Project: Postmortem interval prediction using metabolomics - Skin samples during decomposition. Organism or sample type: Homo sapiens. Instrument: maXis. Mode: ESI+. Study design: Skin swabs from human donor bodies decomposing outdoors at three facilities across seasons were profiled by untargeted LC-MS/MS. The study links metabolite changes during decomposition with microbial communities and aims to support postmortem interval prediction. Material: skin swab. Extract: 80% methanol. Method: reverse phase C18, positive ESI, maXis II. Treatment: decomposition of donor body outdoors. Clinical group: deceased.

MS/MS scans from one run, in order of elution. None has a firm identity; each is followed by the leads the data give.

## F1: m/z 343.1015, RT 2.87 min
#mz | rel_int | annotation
325.0873 | 237 | 
325.0320 | 37 | 
283.1494 | 36 | 
255.0195 | 37 | 
225.0801 | 34 | 
199.0583 | 179 | C9H11O5+
199.0242 | 35 | 
182.0494 | 114 | 
181.0493 | 999 | C9H9O4+
168.0322 | 34 | 
164.0782 | 111 | 
163.0732 | 217 | 
163.0378 | 58 | C9H7O3+
161.0615 | 48 | C10H9O2+
152.0756 | 51 | 
140.0470 | 43 | 
109.0992 | 35 | 
105.0319 | 55 | C7H5O+
Which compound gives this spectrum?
Ion C15H19O9+, likely [M+H]+ of C15H18O9; structure open. A better scan would help confirm this.

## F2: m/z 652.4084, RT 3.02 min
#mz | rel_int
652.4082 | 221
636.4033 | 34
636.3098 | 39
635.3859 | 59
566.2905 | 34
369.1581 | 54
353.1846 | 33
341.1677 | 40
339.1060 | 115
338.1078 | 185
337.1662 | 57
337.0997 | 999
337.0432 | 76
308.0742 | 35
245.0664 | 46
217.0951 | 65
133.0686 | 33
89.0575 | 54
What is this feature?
Ion formula probably C28H62NO15+. A better scan would help confirm this.

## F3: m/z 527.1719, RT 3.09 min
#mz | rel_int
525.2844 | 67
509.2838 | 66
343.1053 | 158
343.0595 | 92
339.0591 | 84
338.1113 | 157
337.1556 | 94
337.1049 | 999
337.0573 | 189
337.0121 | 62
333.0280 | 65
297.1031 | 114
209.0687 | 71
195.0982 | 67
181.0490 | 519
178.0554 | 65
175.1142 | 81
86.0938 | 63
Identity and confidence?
Ion formula probably C24H31O13+. A better scan would help confirm this. Some main peaks are unassigned, so the spectrum may be mixed.

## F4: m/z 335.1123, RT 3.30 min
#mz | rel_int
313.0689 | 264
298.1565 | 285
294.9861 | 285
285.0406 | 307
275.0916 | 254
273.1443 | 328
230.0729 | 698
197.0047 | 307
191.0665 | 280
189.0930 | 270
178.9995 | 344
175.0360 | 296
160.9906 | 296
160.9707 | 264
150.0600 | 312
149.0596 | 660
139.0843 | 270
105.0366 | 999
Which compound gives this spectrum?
Precursor loses C2H4O2 to 275.0916.

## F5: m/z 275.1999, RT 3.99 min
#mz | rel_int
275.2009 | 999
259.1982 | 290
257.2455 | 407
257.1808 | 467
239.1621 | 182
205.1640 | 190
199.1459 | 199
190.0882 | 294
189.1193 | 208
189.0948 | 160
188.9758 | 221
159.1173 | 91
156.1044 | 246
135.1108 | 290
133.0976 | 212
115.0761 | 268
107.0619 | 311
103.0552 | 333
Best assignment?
Ion formula probably C18H27O2+. Another ion of the same compound would help confirm this. Some main peaks are unassigned, so the spectrum may be mixed.

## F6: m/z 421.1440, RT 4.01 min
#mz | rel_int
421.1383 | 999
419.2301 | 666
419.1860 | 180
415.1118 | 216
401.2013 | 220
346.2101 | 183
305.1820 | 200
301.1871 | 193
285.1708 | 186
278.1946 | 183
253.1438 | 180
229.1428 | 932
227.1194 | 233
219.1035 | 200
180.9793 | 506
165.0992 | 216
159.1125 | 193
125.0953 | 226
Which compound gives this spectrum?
No confident match or formula.

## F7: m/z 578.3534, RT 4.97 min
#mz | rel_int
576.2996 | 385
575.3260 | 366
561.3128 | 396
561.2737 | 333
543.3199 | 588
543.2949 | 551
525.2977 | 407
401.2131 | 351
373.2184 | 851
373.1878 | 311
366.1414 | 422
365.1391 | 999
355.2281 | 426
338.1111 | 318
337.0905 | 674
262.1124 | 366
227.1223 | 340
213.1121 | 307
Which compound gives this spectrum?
Ion formula probably C28H52NO11+. Another ion of the same compound would help confirm this.

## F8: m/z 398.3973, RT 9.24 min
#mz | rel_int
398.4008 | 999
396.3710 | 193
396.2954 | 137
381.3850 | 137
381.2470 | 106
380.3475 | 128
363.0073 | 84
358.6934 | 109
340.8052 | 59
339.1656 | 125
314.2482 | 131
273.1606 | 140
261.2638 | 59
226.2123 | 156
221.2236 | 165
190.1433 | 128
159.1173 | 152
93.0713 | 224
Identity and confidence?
Small ions: 159.1173 C12H15+, 93.0713 C7H9+.

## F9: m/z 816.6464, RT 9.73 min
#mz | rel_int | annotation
816.6368 | 190 | 
813.6506 | 186 | 
656.6160 | 318 | C40H82NO5+
655.5987 | 516 | C44H79O3+
654.6146 | 999 | C44H80NO2+
654.5251 | 194 | C38H72NO7+
654.4813 | 167 | 
637.5948 | 453 | C44H77O2+
636.5849 | 368 | 
636.5416 | 343 | C35H74NO8+
618.5403 | 163 | 
365.1375 | 171 | 
356.3578 | 257 | 
298.2682 | 299 | 
280.2648 | 564 | C18H34NO+
262.2538 | 483 | C18H32N+
262.1877 | 205 | 
245.2235 | 257 | 
What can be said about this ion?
Tentatively the lipid HexCer 40:1;O4 (C46H89NO10, [M+H]+). A better scan would help confirm this.
